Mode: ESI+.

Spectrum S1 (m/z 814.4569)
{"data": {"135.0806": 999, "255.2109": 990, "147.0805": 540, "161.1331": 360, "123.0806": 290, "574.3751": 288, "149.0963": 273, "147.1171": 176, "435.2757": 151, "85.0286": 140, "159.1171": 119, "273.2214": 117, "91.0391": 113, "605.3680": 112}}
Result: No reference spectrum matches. No confident formula. Low-mass fragments fit 161.1331 C12H17+, 159.1171 C12H15+, 149.0963 C10H13O+, 147.1171 C11H15+, 135.0806 C9H11O+, 123.0806 C8H11O+, 91.0391 C3H7O3+, 85.0286 C4H5O2+. Retention time: 312 s.

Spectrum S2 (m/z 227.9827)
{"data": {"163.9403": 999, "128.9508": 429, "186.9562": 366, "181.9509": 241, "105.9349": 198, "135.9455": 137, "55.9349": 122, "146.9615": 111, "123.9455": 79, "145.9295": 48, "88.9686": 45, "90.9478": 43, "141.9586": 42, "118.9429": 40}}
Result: Likely inorganic or metal-containing ion. Estimated probability 0.80. Retention time: 161 s.

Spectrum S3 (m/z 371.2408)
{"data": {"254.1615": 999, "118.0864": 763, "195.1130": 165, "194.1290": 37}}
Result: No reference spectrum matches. No confident formula. Low-mass fragments fit 118.0864 C5H12NO2+. Retention time: 40 s.

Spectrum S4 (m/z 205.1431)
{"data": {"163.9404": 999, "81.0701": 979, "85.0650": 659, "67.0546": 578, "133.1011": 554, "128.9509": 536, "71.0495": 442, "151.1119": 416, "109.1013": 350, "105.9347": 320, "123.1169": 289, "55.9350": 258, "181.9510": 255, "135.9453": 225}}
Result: Best ion formula, uncertain: C10H21O4+. Estimated probability 0.76. Retention time: 303 s.
Annotated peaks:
- 151.1119: C10H15O+ (3 H2O lost)
- 123.1169: C9H15+ (CH6O4 lost)
- 109.1013: C8H13+ (C2H8O4 lost)
- 85.0650: C5H9O+
- 81.0701: C6H9+
- 71.0495: C4H7O+
- 67.0546: C5H7+

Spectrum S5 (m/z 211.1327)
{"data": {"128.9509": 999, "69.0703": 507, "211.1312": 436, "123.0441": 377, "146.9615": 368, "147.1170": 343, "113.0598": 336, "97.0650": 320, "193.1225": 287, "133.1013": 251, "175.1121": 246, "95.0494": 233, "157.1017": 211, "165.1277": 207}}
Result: Composition C12H19O3+; not identified further. Estimated probability 0.98. Retention time: 282 s.
Annotated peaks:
- 211.1312: C12H19O3+ (precursor)
- 193.1225: C12H17O2+ (H2O lost)
- 175.1121: C12H15O+ (2 H2O lost)
- 165.1277: C11H17O+ (CH2O2 lost)
- 157.1017: C12H13+ (3 H2O lost)
- 147.1170: C11H15+ (CH2O2 + H2O lost)
- 123.0441: C7H7O2+ (C5H12O lost)
- 113.0598: C6H9O2+ (C6H10O lost)
- 97.0650: C6H9O+
- 95.0494: C6H7O+
- 69.0703: C5H9+

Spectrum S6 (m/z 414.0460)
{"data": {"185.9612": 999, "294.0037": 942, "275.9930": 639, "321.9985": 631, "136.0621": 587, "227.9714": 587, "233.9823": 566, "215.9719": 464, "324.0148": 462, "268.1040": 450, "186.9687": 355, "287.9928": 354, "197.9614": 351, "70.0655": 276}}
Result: Likely inorganic or metal-containing ion. Estimated probability 0.80. Retention time: 41 s.

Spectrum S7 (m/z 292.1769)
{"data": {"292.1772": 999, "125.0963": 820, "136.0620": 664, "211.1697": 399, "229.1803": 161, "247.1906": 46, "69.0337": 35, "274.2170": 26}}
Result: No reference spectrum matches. No confident formula. Low-mass fragments fit 136.0620 C5H6N5+, 125.0963 C8H13O+. Retention time: 296 s.

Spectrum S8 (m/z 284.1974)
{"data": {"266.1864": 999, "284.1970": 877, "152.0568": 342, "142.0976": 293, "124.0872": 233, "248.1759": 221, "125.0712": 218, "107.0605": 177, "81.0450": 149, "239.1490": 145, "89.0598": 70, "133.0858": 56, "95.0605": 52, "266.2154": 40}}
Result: Likely formula C14H25N3O3 ([M+H]+, ion C14H26N3O3+). A better scan would help confirm this. Estimated probability 0.79. Retention time: 69 s.
Annotated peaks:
- 284.1970: C14H26N3O3+ (precursor)
- 266.1864: C14H24N3O2+ (H2O lost)
- 248.1759: C14H22N3O+ (2 H2O lost)
- 142.0976: C6H12N3O+
- 125.0712: C6H9N2O+
- 124.0872: C6H10N3+
- 107.0605: C6H7N2+
- 95.0605: C5H7N2+
- 81.0450: C4H5N2+

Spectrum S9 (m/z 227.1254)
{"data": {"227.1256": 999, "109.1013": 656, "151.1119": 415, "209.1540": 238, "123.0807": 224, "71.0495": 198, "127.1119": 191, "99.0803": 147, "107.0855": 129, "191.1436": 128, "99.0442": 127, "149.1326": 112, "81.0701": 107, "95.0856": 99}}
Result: Likely formula C10H20O4 ([M+Na]+, ion C10H20NaO4+). Another ion of the same compound would help confirm this. Estimated probability 0.71. Retention time: 303 s.
Annotated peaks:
- 227.1256: C10H20NaO4+ (precursor)
- 151.1119: C10H15O+ (H5NaO3 lost)
- 127.1119: C8H15O+
- 123.0807: C8H11O+
- 109.1013: C8H13+
- 107.0855: C8H11+
- 99.0803: C6H11O+
- 99.0442: C5H7O2+
- 95.0856: C7H11+
- 81.0701: C6H9+
- 71.0495: C4H7O+

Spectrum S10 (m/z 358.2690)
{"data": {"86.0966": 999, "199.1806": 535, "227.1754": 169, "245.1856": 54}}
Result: Likely formula C18H35N3O4 ([M+H]+, ion C18H36N3O4+). Estimated probability 0.99. Retention time: 270 s.
Candidates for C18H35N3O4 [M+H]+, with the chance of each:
- Leu-leu-leu, CC(C)CC(N)C(=O)NC(CC(C)C)C(=O)NC(CC(C)C)C(=O)O 0.15
- Ile-Ile-Ile, CCC(C)C(N)C(=O)NC(C(=O)NC(C(=O)O)C(C)CC)C(C)CC 0.04
- other 0.81
Annotated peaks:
- 245.1856: C12H25N2O3+
- 227.1754: C12H23N2O2+
- 199.1806: C11H23N2O+
- 86.0966: C5H12N+

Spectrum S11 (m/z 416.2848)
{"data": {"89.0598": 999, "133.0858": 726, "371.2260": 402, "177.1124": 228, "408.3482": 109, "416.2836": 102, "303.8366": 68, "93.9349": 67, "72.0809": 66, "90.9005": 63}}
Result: Likely formula C18H38O9 ([M+NH4]+, ion C18H42NO9+). Class: Organooxygen compounds. Estimated probability 0.82. Retention time: 241 s.
Candidates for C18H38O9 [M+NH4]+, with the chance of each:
- 3,6,9,12,15,18,21,24-octaoxahexacosan-1-ol, CCOCCOCCOCCOCCOCCOCCOCCOCCO 0.41
- other 0.59
Annotated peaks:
- 416.2836: C18H42NO9+ (precursor)
- 177.1124: C8H17O4+
- 89.0598: C4H9O2+

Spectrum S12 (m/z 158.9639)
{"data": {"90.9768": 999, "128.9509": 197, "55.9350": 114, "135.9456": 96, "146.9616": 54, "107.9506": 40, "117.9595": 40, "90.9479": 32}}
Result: Likely inorganic or metal-containing ion. Estimated probability 0.80. Retention time: 37 s.

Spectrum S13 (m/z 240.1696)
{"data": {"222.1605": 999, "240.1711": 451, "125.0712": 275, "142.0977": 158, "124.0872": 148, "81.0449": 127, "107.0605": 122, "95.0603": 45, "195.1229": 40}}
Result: Likely CCCCCC(=O)NC(CO)Cc1cnc[nH]1 (C12H21N3O2, [M+H]+). Class: Fatty Acyls. Estimated probability 0.73. Retention time: 80 s.
Candidates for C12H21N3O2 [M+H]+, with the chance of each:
- CCCCCC(=O)NC(CO)Cc1cnc[nH]1 0.73
- other 0.27
Annotated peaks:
- 240.1711: C12H22N3O2+ (precursor)
- 222.1605: C12H20N3O+ (H2O lost)
- 142.0977: C6H12N3O+ (piece *NC(CO)Cc1cnc[nH]1)
- 125.0712: C6H9N2O+ (piece *C(CO)Cc1cnc[nH]1)
- 124.0872: C6H10N3+
- 107.0605: C6H7N2+
- 95.0603: C5H7N2+
- 81.0449: C4H5N2+ (piece *Cc1cnc[nH]1)

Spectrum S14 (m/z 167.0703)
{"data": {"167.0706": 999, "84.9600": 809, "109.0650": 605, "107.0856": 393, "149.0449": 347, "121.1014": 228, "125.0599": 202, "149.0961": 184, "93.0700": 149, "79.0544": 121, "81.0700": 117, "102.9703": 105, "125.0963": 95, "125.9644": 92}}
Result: Likely formula C9H10O3 ([M+H]+, ion C9H11O3+). Retention time: 284 s.

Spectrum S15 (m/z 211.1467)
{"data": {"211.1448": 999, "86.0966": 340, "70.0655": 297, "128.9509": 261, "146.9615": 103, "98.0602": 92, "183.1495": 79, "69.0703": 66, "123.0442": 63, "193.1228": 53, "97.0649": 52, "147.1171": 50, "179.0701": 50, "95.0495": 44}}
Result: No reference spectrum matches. No confident formula. Low-mass fragments fit 147.1171 C11H15+, 69.0703 C5H9+. Retention time: 272 s.

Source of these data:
Instrument: Q Exactive
Extract: methanol-water 4:1
Material: Tomato
Method: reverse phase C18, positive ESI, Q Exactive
Data set: Burger ingredients common human diet
Keywords: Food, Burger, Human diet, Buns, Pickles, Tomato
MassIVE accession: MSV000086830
